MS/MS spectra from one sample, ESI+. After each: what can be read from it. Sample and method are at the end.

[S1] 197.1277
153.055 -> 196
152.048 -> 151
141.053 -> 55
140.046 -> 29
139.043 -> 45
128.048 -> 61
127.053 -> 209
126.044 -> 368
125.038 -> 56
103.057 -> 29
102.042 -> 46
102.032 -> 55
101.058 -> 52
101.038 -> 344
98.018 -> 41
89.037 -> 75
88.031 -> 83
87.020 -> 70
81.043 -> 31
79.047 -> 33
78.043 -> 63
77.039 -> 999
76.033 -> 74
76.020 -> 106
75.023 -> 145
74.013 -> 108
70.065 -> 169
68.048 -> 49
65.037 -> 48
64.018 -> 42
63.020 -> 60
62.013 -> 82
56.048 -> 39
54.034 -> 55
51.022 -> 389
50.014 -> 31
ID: Likely formula C10H16N2O2 ([M+H]+, ion C10H17N2O2+). It comes off at 1.1 min.
Peak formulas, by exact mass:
51.022 C4H3+
54.034 C3H4N+
64.018 C4H2N+
65.037 C5H5+
68.048 C4H6N+
70.065 C4H8N+
77.039 C6H5+
87.020 C2H3N2O2+
89.037 C7H5+
101.038 C8H5+
101.058 C5H9O2+

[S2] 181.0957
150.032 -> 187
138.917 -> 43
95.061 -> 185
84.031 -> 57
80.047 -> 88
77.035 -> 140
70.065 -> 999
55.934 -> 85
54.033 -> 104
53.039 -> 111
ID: Ion formula C9H13N2O2+; adduct and structure open. A better scan would help confirm this. It comes off at 0.6 min.
Peak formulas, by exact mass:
53.039 C4H5+
54.033 C3H4N+
70.065 C4H8N+
95.061 C5H7N2+

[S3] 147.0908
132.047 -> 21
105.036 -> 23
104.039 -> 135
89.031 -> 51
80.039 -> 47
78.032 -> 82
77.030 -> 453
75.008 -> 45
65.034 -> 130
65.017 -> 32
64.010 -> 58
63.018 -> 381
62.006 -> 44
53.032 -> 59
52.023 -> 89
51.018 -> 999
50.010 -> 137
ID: Ion formula probably C9H11N2+. Much of the strong signal is not assigned to this ion. It comes off at 1.0 min.

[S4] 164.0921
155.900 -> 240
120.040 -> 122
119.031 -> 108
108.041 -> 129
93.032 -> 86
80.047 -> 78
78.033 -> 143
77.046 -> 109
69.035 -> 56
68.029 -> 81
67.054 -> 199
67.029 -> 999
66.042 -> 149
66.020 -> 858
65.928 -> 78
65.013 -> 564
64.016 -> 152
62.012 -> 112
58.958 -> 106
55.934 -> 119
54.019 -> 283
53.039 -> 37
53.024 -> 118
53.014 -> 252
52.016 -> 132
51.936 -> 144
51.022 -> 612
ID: [M+H]+ of C7H9N5; best candidate, uncertain: 6-dimethylaminopurine, CN(C)c1ncnc2nc[nH]c12. It comes off at 0.8 min.
Peak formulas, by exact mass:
51.022 C4H3+
52.016 C3H2N+
53.014 C2HN2+
65.013 C3HN2+
67.029 C3H3N2+
78.033 C5H4N+
Possible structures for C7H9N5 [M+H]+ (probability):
6-dimethylaminopurine, CN(C)c1ncnc2nc[nH]c12 (0.53)
something else (0.47)

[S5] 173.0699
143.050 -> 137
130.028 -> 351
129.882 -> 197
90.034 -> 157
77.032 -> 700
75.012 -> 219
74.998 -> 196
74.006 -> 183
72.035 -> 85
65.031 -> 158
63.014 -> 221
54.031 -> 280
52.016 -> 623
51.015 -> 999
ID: Ion formula C10H9N2O+; adduct and structure open. A better scan would help confirm this. Much of the strong signal is not assigned to this ion. It comes off at 1.1 min.

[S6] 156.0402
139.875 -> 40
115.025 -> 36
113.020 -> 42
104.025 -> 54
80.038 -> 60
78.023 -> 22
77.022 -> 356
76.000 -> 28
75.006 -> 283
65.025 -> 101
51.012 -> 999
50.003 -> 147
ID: Fragments with one fitting formula: 77.022 C2H5O3+, 75.006 C2H3O3+. It comes off at 0.9 min.

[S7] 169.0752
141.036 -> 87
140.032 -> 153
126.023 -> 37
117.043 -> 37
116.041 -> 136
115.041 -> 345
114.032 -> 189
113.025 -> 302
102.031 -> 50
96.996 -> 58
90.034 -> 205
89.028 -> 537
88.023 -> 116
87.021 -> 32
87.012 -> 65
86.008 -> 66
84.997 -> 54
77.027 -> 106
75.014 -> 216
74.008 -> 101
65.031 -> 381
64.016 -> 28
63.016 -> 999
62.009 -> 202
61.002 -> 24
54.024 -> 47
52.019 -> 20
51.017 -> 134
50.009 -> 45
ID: Ion formula C11H9N2+; adduct and structure open. A better scan would help confirm this. Much of the strong signal is not assigned to this ion. It comes off at 1.1 min.

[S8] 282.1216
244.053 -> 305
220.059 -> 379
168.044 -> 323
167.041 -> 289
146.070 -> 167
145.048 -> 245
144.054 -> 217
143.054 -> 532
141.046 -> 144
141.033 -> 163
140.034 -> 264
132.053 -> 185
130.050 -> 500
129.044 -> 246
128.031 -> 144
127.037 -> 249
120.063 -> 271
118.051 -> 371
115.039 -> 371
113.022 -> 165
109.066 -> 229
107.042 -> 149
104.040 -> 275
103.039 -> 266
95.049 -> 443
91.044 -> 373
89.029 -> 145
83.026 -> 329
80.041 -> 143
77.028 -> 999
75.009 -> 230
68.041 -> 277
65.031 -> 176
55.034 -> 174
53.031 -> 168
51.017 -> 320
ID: Ion formula probably C16H16N3O2+. A better scan would help confirm this. Much of the strong signal is not assigned to this ion. It comes off at 0.9 min.

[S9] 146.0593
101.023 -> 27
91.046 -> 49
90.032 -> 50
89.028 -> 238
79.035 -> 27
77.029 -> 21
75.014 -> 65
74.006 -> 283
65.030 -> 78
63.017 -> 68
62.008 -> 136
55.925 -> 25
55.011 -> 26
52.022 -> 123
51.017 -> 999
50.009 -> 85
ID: Ion formula C9H8NO+; adduct and structure open. Much of the strong signal is not assigned to this ion. It comes off at 1.1 min.

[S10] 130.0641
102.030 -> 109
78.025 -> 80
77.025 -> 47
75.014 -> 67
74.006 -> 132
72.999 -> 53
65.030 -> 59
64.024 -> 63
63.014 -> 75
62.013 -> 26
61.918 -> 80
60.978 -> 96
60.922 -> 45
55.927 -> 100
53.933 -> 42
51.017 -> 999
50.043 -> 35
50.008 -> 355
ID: Ion formula C9H8N+; adduct and structure open. A better scan would help confirm this. Much of the strong signal is not assigned to this ion. It comes off at 1.1 min.

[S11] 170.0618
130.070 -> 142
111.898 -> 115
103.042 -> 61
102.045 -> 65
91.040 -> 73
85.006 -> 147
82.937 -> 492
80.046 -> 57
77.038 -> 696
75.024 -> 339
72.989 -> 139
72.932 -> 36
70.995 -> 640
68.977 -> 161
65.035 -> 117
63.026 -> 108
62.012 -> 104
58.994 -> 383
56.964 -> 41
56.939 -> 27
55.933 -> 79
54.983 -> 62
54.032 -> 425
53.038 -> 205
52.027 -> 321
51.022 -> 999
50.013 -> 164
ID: Ion formula C8H12NOS+; adduct and structure open. A better scan would help confirm this. It comes off at 0.8 min.
Peak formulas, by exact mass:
51.022 C4H3+
53.038 C4H5+
58.994 C2H3S+
63.026 C2H7S+
70.995 C3H3S+
77.038 C6H5+

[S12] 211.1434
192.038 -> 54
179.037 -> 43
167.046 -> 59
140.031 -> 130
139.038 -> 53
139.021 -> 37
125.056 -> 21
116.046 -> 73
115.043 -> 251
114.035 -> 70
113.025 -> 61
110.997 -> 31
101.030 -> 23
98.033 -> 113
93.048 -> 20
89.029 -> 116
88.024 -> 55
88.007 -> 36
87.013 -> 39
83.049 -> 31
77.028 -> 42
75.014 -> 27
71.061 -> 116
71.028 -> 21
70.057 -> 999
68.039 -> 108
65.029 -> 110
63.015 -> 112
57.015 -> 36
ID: Ion formula probably C11H19N2O2+. A better scan would help confirm this. Much of the strong signal is not assigned to this ion. It comes off at 1.2 min.

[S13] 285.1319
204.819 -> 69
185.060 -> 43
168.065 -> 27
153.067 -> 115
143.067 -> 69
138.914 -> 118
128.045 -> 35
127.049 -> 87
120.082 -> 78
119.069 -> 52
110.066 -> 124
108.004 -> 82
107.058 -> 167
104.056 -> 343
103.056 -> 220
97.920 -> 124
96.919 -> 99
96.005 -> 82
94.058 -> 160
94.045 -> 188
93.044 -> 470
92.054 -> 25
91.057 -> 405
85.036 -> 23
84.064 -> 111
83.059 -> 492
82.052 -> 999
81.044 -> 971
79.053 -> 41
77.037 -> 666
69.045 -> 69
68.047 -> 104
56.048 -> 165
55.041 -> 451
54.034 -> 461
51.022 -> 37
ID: Precursor loses C8H13NO5 to 82.052. Fragments with one fitting formula: 119.069 C5H11O3+, 69.045 C3H5N2+, 56.048 C3H6N+, 54.034 C3H4N+. It comes off at 0.8 min.

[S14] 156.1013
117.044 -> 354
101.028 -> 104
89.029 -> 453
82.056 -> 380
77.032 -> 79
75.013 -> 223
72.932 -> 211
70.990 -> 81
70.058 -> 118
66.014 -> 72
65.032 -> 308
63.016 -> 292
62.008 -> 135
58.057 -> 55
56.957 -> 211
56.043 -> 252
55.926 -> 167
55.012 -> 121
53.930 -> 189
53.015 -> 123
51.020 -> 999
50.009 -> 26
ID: Ion formula probably C8H14NO2+. Much of the strong signal is not assigned to this ion. It comes off at 1.0 min.

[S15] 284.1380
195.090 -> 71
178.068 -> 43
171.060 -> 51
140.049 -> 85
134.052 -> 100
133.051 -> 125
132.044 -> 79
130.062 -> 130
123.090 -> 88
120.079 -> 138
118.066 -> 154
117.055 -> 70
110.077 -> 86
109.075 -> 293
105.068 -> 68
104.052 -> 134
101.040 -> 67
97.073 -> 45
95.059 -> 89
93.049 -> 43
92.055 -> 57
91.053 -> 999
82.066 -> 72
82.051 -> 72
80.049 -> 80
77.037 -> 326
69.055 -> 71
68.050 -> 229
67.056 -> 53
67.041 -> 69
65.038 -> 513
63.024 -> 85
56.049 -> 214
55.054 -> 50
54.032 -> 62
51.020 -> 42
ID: Likely formula C16H17N3O2 ([M+H]+, ion C16H18N3O2+). It comes off at 0.8 min.
Peak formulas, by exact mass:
54.032 C3H4N+
55.054 C4H7+
56.049 C3H6N+
63.024 C5H3+
65.038 C5H5+
68.050 C4H6N+
77.037 C6H5+
80.049 C5H6N+
82.066 C5H8N+
91.053 C7H7+
95.059 C5H7N2+
105.068 C8H9+
109.075 C6H9N2+
118.066 C8H8N+
123.090 C7H11N2+
130.062 C4H8N3O2+
132.044 C8H6NO+
140.049 C10H6N+
195.090 C13H11N2+

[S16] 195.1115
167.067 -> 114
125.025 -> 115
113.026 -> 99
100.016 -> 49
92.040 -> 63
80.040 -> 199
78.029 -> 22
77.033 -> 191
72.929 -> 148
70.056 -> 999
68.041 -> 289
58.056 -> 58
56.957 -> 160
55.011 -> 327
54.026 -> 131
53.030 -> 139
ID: Ion formula probably C10H15N2O2+. A better scan would help confirm this. Much of the strong signal is not assigned to this ion. It comes off at 0.9 min.

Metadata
Source: Antarctic bacteria
Mass spectrometer: Agilent QTOF
Sample: treatment: lipopolysaccharide (LPS); medium: M2
Dataset: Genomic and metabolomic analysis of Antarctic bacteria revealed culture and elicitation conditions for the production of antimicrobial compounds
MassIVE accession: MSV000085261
